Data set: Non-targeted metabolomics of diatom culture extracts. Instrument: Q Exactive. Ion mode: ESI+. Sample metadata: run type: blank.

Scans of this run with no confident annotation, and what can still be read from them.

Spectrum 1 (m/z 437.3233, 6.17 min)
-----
83.0861, 6 <C6H11+>
89.0602, 7
95.0860, 4 <C7H11+>
109.1015, 7 <C8H13+>
123.1171, 5 <C9H15+>
125.1327, 13 <C9H17+>
133.0861, 10
135.1169, 41 <C10H15+>
149.1325, 9 <C11H17+>
177.1638, 17 <C13H21+>
189.1638, 7 <C14H21+>
259.2421, 100 <C19H31+>
331.2628, 5 <C22H35O2+>
-----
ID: Tentative composition C26H45O5+. Another ion of the same compound would help confirm this. Confidence 0.75.

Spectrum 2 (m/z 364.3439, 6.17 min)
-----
83.0861, 4 <C6H11+>
85.1018, 37 <C6H13+>
87.0446, 4 <C4H7O2+>
87.0810, 8 <C5H11O+>
89.0603, 100
97.1017, 8 <C7H13+>
99.1173, 6 <C7H15+>
103.0758, 13 <C5H11O2+>
107.0707, 5 <C4H11O3+>
111.1171, 6 <C8H15+>
131.1068, 4 <C7H15O2+>
133.0860, 17
149.0234, 12
150.0268, 6
151.0965, 50 <C6H15O4+>
271.2631, 14 <C17H35O2+ (loss of C3H11NO2)>
322.3103, 35
347.3156, 18 <C20H43O4+ (loss of NH3)>
-----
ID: [M+NH4]+ of C20H42O4; a weak lead is 2-[2-(2-tetradecoxyethoxy)ethoxy]ethanol, CCCCCCCCCCCCCCOCCOCCOCCO or something close to it. Class: Organooxygen compounds. Confidence 0.52.
Chance of each structure for C20H42O4 [M+NH4]+: 2-[2-(2-tetradecoxyethoxy)ethoxy]ethanol, CCCCCCCCCCCCCCOCCOCCOCCO: 0.35; something else: 0.65

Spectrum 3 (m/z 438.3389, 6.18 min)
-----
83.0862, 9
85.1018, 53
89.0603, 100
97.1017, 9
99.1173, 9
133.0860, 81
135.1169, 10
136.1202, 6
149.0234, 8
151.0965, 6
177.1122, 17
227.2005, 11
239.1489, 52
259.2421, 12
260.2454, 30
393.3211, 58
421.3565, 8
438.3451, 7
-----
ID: By mass alone: 135.1169 C10H15+, 99.1173 C7H15+, 97.1017 C7H13+, 89.0603 C4H9O2+, 85.1018 C6H13+, 83.0862 C6H11+. No confident formula. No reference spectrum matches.

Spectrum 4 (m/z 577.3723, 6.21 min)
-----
81.0705, 4 <C6H9+>
83.0860, 1 <C6H11+>
85.0655, 1 <C5H9O+>
95.0860, 10 <C7H11+>
109.1016, 3 <C8H13+>
113.0600, 2 <C6H9O2+>
123.1171, 1 <C9H15+>
153.0522, 3 <C6H10NaO3+>
181.0836, 2 <C8H14NaO3+>
349.1623, 7 <C17H26NaO6+>
397.2954, 2
409.1073, 2
414.2933, 2
419.2765, 8 <C23H40NaO5+>
425.3262, 4
433.2919, 3 <C24H42NaO5+>
447.3079, 14 <C25H44NaO5+>
577.3712, 100 <C31H54NaO8+ (precursor)>
-----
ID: Tentative composition C31H54NaO8+.

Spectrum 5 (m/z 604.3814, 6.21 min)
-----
87.0446, 33 <C4H7O2+>
121.0650, 16 <C8H9O+>
163.0753, 11 <C10H11O2+>
177.1274, 100 <C12H17O+ from *Cc1cc(C)c(O)c(C(C)(C)C)c1>
207.1016, 62 <C12H15O3+>
219.1380, 7 <C14H19O2+ from *C(=O)CCc1cc(C)c(O)c(C(C)(C)C)c1>
263.1641, 64 <C16H23O3+ from *CCOC(=O)CCc1cc(C)c(O)c(C(C)(C)C)c1>
-----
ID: Likely Cc1cc(CCC(=O)OCCOCCOCCOC(=O)CCc2cc(C)c(O)c(C(C)(C)C)c2)cc(C(C)(C)C)c1O (C34H50O8, [M+NH4]+). Class: Benzene and substituted derivatives. Confidence 0.85.
Chance of each structure for C34H50O8 [M+NH4]+: Cc1cc(CCC(=O)OCCOCCOCCOC(=O)CCc2cc(C)c(O)c(C(C)(C)C)c2)cc(C(C)(C)C)c1O: 0.85; something else: 0.15

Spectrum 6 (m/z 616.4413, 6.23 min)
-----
81.0705, 52 <C6H9+>
83.0862, 31 <C6H11+>
95.0861, 61 <C7H11+>
97.1017, 13 <C7H13+>
109.1016, 29 <C8H13+>
111.0809, 15 <C7H11O+>
175.0966, 21 <C8H15O4+>
185.0810, 26 <C9H13O4+>
213.1123, 73 <C11H17O4+>
217.1227, 16 <C14H17O2+>
227.1278, 17 <C12H19O4+>
343.1754, 17 <C17H27O7+>
357.1909, 24 <C18H29O7+>
425.3263, 42 <C25H45O5+>
439.3423, 100 <C26H47O5+>
453.3580, 42 <C27H49O5+>
469.3525, 24 <C27H49O6+>
581.4041, 19 <C33H57O8+ (loss of H2O + NH3)>
-----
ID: Tentative composition C33H62NO9+.

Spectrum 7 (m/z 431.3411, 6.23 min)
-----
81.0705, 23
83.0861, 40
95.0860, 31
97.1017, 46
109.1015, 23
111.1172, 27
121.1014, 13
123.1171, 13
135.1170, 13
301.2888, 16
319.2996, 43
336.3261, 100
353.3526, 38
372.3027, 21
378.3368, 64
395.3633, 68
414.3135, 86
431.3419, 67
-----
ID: By mass alone: 135.1170 C10H15+, 123.1171 C9H15+, 121.1014 C9H13+, 111.1172 C8H15+, 109.1015 C8H13+, 97.1017 C7H13+, 95.0860 C7H11+, 83.0861 C6H11+, 81.0705 C6H9+. No confident formula. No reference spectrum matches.

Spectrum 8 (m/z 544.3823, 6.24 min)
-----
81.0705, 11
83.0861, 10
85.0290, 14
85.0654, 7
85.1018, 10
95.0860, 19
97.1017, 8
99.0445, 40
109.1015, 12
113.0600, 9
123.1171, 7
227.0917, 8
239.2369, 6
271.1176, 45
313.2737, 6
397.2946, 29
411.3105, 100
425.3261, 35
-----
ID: By mass alone: 123.1171 C9H15+, 109.1015 C8H13+, 99.0445 C5H7O2+, 97.1017 C7H13+, 95.0860 C7H11+, 85.1018 C6H13+, 85.0654 C5H9O+, 85.0290 C4H5O2+, 83.0861 C6H11+, 81.0705 C6H9+. Candidate ion formulas, none certain: C29H54NO8+ 0.28. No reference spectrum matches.

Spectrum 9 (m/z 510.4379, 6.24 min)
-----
83.0862, 11 <C6H11+>
85.1018, 94 <C6H13+>
87.0446, 15 <C4H7O2+>
87.0810, 11 <C5H11O+>
89.0603, 100
97.1017, 21 <C7H13+>
99.1173, 15 <C7H15+>
103.0759, 9 <C5H11O2+>
111.1172, 17 <C8H15+>
117.0914, 18 <C6H13O2+>
131.1068, 11 <C7H15O2+>
133.0861, 18
169.1951, 11 <C12H25+>
175.1331, 11 <C9H19O3+>
213.2214, 11 <C14H29O+>
243.2320, 17 <C15H31O2+>
301.2738, 41
493.4101, 10 <C27H57O7+ (loss of NH3)>
-----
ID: [M+NH4]+ of C27H56O7; a weak lead is CCCCCCCCCCCCCCCOCCOCCOCCOCCOCCOCCO or something close to it. Class: Organooxygen compounds. Confidence 0.52.

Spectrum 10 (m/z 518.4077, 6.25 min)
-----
81.0705, 17 <C6H9+>
83.0862, 23 <C6H11+>
85.1017, 10 <C6H13+>
87.0447, 11 <C4H7O2+>
95.0861, 22 <C7H11+>
97.1017, 33 <C7H13+>
107.0860, 12 <C8H11+>
109.1016, 17 <C8H13+>
125.0964, 40 <C8H13O+>
171.1018, 13 <C9H15O3+>
175.0971, 10 <C8H15O4+>
189.1122, 42 <C9H17O4+>
213.1124, 14 <C11H17O4+>
227.1279, 94 <C12H19O4+>
245.1385, 52 <C12H21O5+>
313.2737, 70 <C19H37O3+>
327.2899, 16 <C20H39O3+>
483.3688, 100 <C28H51O6+ (loss of H2O + NH3)>
-----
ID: Tentative composition C28H56NO7+.

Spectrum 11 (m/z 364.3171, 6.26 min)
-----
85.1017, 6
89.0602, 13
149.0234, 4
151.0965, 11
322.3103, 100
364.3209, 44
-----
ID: By mass alone: 89.0602 C4H9O2+, 85.1017 C6H13+. No confident formula. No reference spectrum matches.

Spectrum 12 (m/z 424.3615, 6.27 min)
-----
85.1018, 9 <C6H13+>
89.0603, 47
133.0860, 27
149.0233, 9
177.1122, 5
239.1488, 14 <C10H23O6+>
382.4044, 9
383.4076, 100
407.3367, 13 <C22H47O6+ (loss of NH3)>
-----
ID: Composition C22H50NO6+; not identified further. Class: Organooxygen compounds. Confidence 0.98.

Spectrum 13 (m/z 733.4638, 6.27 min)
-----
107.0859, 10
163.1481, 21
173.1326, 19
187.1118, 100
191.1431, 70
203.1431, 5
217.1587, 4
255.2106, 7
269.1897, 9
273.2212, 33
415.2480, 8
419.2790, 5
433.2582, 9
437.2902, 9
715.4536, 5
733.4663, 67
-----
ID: By mass alone: 173.1326 C13H17+, 163.1481 C12H19+, 107.0859 C8H11+. Candidate ion formulas, none certain: C38H70O11P+ 0.44; C45H65O8+ 0.33; C40H65N2O10+ 0.17. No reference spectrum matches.

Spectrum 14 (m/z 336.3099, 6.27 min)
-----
81.0705, 13 <C6H9+>
83.0861, 9 <C6H11+>
85.1018, 17 <C6H13+>
89.0603, 100
95.0860, 15 <C7H11+>
97.1017, 9 <C7H13+>
107.0707, 6 <C4H11O3+>
109.1015, 10 <C8H13+>
111.1172, 4 <C8H15+>
121.1015, 5 <C9H13+>
123.1170, 5 <C9H15+>
133.0860, 25
135.1170, 4 <C10H15+>
151.0965, 97 <C6H15O4+>
301.2890, 7
319.2831, 16
-----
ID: [M+NH4]+ of C18H38O4; probably Triethylene Glycol Monododecyl Ether, CCCCCCCCCCCCOCCOCCOCCO or a near isomer. Class: Organooxygen compounds. Confidence 0.78.
Chance of each structure for C18H38O4 [M+NH4]+: Triethylene Glycol Monododecyl Ether, CCCCCCCCCCCCOCCOCCOCCO: 0.78; 2-[2-[2-(3-methylundecoxy)ethoxy]ethoxy]ethanol, CCCCCCCCC(C)CCOCCOCCOCCO: 0.03; something else: 0.19

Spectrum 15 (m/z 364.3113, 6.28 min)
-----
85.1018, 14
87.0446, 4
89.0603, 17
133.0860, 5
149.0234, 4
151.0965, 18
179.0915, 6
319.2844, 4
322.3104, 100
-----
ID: By mass alone: 89.0603 C4H9O2+, 85.1018 C6H13+. No confident formula. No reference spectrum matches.

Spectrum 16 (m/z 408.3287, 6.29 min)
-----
85.1018, 56 <C6H13+>
87.0447, 28 <C4H7O2+>
89.0603, 100
97.0653, 7 <C6H9O+>
97.1017, 9 <C7H13+>
99.1173, 9 <C7H15+>
103.0395, 10 <C4H7O3+>
133.0861, 58
149.0233, 19
150.0269, 8
151.0965, 11 <C6H15O4+>
163.0967, 14 <C7H15O4+>
177.1123, 14
191.0914, 8 <C8H15O5+>
195.1228, 80 <C8H19O5+>
209.1023, 8 <C8H17O6+>
223.1181, 8 <C9H19O6+>
363.3105, 74 <C20H43O5+ (loss of CH3NO)>
-----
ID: [M+NH4]+ of C21H42O6; a weak lead is 2-[2-[2-(2-dodecoxyethoxy)ethoxy]ethoxy]ethyl formate, CCCCCCCCCCCCOCCOCCOCCOCCOC=O or something close to it. Class: Carboxylic acids and derivatives. Confidence 0.53.
Chance of each structure for C21H42O6 [M+NH4]+: 2-[2-[2-(2-dodecoxyethoxy)ethoxy]ethoxy]ethyl formate, CCCCCCCCCCCCOCCOCCOCCOCCOC=O: 0.53; something else: 0.47

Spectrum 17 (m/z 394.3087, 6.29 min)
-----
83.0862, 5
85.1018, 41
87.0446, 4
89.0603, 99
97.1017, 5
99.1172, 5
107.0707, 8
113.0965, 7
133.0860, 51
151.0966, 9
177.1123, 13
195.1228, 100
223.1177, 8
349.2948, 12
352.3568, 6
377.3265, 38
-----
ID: By mass alone: 107.0707 C4H11O3+, 97.1017 C7H13+, 89.0603 C4H9O2+, 85.1018 C6H13+. No confident formula. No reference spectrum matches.

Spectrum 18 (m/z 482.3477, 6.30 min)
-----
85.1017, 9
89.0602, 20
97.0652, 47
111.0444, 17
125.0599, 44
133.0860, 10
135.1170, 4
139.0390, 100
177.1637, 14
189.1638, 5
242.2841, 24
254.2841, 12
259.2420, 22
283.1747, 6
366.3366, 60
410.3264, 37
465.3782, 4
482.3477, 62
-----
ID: By mass alone: 97.0652 C6H9O+, 89.0602 C4H9O2+, 85.1017 C6H13+. No confident formula. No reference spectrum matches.

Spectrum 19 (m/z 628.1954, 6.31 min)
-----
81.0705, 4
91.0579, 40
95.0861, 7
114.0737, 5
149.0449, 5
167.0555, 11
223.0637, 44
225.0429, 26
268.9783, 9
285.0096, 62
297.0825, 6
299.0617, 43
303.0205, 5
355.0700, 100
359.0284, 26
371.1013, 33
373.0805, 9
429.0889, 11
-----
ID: Likely siloxane background ion. Confidence 0.95.

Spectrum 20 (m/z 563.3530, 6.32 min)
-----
81.0705, 2 <C6H9+>
83.0861, 1 <C6H11+>
85.0654, 2 <C5H9O+>
95.0860, 3 <C7H11+>
99.0446, 2 <C5H7O2+>
109.1016, 2 <C8H13+>
113.0599, 2 <C6H9O2+>
123.1172, 1 <C9H15+>
139.0369, 1 <C5H8NaO3+>
153.0524, 2 <C6H10NaO3+>
307.1153, 8 <C14H20NaO6+>
348.2900, 6
411.3100, 3
425.3262, 4
433.2928, 11 <C24H42NaO5+>
447.3082, 16 <C25H44NaO5+>
473.3358, 2
563.3553, 100 <C30H52NaO8+ (precursor)>
-----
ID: Tentative composition C30H52NaO8+.

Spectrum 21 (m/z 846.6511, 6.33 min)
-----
85.1018, 17 <C6H13+>
87.0447, 6 <C4H7O2+>
89.0603, 30 <C4H9O2+>
97.1017, 10 <C7H13+>
99.0811, 5 <C6H11O+>
101.0966, 10 <C6H13O+>
115.0759, 6 <C6H11O2+>
115.1121, 66 <C7H15O+>
117.0913, 49 <C6H13O2+>
133.0863, 7 <C6H13O3+>
173.1537, 100 <C10H21O2+>
175.1329, 8 <C9H19O3+>
217.1223, 8 <C14H17O2+>
231.1954, 11 <C13H27O3+>
233.1751, 4 <C12H25O4+>
243.2321, 4 <C15H31O2+>
-----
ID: Ion C43H92NO14+, likely [M+NH4]+ of C43H88O14; structure open. Class: Organooxygen compounds. Confidence 0.81.
Chance of each structure for C43H88O14 [M+NH4]+: CCCCOCC(C)OCC(C)OCC(C)OCC(C)OCC(C)OCC(C)OCC(C)OCC(C)OCC(C)OCC(C)OCC(C)OCC(C)OCC(C)O (in silico): 0.17; CCCCOC(C)COC(C)COC(C)COC(C)COC(C)COC(C)COC(C)COC(C)COC(C)COC(C)COC(C)COC(C)COC(C)CO: 0.09; something else: 0.74

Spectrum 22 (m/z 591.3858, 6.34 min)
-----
81.0705, 4 <C6H9+>
83.0862, 2 <C6H11+>
85.0654, 2 <C5H9O+>
89.0604, 2
95.0860, 10 <C7H11+>
109.1015, 4 <C8H13+>
113.0601, 2 <C6H9O2+>
153.0522, 2 <C6H10NaO3+>
181.0836, 2 <C8H14NaO3+>
349.1624, 6 <C17H26NaO6+>
363.1775, 3 <C18H28NaO6+>
411.3112, 2
433.2926, 8 <C24H42NaO5+>
439.3426, 4
444.3847, 2
447.3070, 3 <C25H44NaO5+>
461.3239, 13 <C26H46NaO5+>
591.3878, 100 <C32H56NaO8+ (precursor)>
-----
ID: Tentative composition C32H56NaO8+.

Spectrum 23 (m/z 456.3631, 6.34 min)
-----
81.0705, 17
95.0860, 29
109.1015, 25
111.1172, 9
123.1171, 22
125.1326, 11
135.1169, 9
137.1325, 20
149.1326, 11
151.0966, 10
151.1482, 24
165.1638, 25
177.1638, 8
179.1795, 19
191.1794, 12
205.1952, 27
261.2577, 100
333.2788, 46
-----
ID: By mass alone: 165.1638 C12H21+, 151.1482 C11H19+, 149.1326 C11H17+, 137.1325 C10H17+, 135.1169 C10H15+, 125.1326 C9H17+, 123.1171 C9H15+, 111.1172 C8H15+, 109.1015 C8H13+, 95.0860 C7H11+, 81.0705 C6H9+. No confident formula. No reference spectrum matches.

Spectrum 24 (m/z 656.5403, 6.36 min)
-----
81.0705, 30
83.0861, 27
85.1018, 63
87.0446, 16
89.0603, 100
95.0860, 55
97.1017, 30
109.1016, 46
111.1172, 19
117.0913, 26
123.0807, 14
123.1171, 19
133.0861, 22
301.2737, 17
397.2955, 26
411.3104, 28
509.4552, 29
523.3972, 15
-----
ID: By mass alone: 123.1171 C9H15+, 111.1172 C8H15+, 109.1016 C8H13+, 97.1017 C7H13+, 95.0860 C7H11+, 89.0603 C4H9O2+, 87.0446 C4H7O2+, 85.1018 C6H13+, 83.0861 C6H11+, 81.0705 C6H9+. No confident formula. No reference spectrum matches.

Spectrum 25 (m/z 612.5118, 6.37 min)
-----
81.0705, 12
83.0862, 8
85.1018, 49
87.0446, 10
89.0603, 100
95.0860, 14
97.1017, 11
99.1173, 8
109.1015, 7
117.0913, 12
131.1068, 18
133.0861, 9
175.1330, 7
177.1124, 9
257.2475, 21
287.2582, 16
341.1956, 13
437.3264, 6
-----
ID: By mass alone: 109.1015 C8H13+, 99.1173 C7H15+, 97.1017 C7H13+, 95.0860 C7H11+, 89.0603 C4H9O2+, 87.0446 C4H7O2+, 85.1018 C6H13+, 83.0862 C6H11+, 81.0705 C6H9+. Candidate ion formulas, none certain: C36H71NO4P+ 0.16. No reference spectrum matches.
